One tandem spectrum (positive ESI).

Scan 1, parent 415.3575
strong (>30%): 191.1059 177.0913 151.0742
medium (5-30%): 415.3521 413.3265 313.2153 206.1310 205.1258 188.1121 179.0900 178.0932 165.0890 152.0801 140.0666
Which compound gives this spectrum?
Ion formula probably C28H47O2+. Some main peaks are unassigned, so the spectrum may be mixed. RT = 11.5 min

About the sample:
The study covers: Homo sapiens, Rattus norvegicus
Mass spectrometer: maXis
Preparation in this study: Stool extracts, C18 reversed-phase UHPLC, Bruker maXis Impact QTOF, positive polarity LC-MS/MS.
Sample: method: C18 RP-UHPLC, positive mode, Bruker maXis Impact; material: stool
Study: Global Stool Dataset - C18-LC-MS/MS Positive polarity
